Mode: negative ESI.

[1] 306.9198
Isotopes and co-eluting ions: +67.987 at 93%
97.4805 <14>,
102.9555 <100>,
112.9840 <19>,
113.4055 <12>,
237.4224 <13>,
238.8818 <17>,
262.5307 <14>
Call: Likely salt cluster ion: C4H4O8ClNa4-. A better scan would help confirm this. Retention 22.2 min. Collision energy 25.

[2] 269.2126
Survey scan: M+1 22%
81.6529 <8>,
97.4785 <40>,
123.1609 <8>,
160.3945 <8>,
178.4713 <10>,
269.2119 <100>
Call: Tentative composition C16H29O3-. A better scan would help confirm this. Retention 22.0 min. Collision energy 25.

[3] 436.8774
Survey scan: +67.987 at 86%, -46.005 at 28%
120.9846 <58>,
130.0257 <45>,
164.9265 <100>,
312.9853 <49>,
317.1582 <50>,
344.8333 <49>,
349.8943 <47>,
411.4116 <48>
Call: Likely inorganic or metal-containing ion. Retention 22.0 min. Collision energy 25.

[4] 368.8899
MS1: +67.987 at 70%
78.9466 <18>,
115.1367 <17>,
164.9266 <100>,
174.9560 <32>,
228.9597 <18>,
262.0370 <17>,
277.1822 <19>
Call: Likely inorganic or metal-containing ion. Retention 22.1 min. Collision energy 25.

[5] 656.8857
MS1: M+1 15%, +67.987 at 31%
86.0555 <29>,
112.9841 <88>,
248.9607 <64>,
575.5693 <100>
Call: Likely inorganic or metal-containing ion. Retention 22.1 min. Collision energy 25.

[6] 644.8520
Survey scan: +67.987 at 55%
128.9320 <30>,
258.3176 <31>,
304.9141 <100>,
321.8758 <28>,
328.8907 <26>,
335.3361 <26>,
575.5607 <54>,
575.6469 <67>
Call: Likely inorganic or metal-containing ion. Retention 22.0 min. Collision energy 25.

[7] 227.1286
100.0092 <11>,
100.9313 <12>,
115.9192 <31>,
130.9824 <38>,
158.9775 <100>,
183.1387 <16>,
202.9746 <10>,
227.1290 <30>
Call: Likely inorganic or metal-containing ion. The spectrum may be mixed. Retention 22.2 min. Collision energy 25.

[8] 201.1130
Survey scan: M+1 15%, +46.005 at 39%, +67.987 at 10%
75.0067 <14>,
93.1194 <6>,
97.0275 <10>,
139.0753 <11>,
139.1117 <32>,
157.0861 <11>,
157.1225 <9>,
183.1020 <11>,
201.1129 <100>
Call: Tentative composition C10H17O4-. Retention 22.1 min. Collision energy 25.

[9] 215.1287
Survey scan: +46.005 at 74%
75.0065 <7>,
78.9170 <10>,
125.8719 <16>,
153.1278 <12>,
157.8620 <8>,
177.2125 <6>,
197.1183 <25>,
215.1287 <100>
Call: Ion C11H19O4-, likely [M-H]- of C11H20O4; structure open. Retention 22.2 min. Collision energy 25.

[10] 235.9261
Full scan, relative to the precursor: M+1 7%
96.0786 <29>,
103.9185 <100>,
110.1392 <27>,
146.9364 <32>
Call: Likely inorganic or metal-containing ion. A better scan would help confirm this. Retention 22.0 min. Collision energy 25.

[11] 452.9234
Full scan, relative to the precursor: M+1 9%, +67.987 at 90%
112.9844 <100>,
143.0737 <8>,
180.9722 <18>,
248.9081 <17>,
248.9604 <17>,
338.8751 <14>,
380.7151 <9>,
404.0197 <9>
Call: Likely inorganic or metal-containing ion. Retention 22.1 min. Collision energy 25.

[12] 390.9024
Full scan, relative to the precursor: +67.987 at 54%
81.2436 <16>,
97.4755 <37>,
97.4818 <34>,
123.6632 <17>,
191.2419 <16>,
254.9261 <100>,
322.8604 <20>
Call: Likely inorganic or metal-containing ion. Retention 22.0 min. Collision energy 25.

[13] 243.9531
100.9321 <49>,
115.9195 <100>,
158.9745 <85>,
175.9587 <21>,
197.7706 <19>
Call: Likely inorganic or metal-containing ion. Retention 22.1 min. Collision energy 25.

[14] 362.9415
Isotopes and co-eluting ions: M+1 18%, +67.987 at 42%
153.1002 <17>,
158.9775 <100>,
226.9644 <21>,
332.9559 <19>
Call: Likely inorganic or metal-containing ion. Retention 22.0 min. Collision energy 25.

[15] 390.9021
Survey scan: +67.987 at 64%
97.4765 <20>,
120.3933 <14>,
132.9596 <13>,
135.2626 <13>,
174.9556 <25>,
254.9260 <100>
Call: Likely salt cluster ion: C2H7N2O13Na2K2-. A better scan would help confirm this. Retention 22.1 min. Collision energy 25.

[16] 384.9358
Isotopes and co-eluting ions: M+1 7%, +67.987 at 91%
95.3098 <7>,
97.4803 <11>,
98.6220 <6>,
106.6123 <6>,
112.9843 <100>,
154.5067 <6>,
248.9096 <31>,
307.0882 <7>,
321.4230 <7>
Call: Likely inorganic or metal-containing ion. A better scan would help confirm this. Retention 22.0 min. Collision energy 25.

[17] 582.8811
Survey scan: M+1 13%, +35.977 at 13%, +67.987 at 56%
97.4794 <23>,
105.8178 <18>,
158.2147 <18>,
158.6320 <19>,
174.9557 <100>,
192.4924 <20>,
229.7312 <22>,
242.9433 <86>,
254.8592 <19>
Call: Likely inorganic or metal-containing ion. A better scan would help confirm this. Retention 22.1 min. Collision energy 25.

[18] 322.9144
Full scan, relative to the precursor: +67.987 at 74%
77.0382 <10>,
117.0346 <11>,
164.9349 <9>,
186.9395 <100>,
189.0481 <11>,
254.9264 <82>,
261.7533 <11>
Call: Likely inorganic or metal-containing ion. Retention 22.2 min. Collision energy 25.

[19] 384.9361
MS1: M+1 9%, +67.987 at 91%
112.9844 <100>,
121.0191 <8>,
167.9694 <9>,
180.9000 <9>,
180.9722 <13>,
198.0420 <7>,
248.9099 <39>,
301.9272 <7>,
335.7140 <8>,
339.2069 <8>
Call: Likely salt cluster ion: C6O6F9Na2-. Retention 22.1 min. Collision energy 25.

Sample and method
Source: Homo sapiens
MS platform: Thermo Q Exactive Orbitrap
Run details: a blank or control run
Method: negative ion mode
Material: renal cancer cells
Genotype: control shRNA (shNC)
Medium: DMEM with 10% fetal bovine serum
Extract: methanol-chloroform lipid extraction
Strain: RCC4
Project: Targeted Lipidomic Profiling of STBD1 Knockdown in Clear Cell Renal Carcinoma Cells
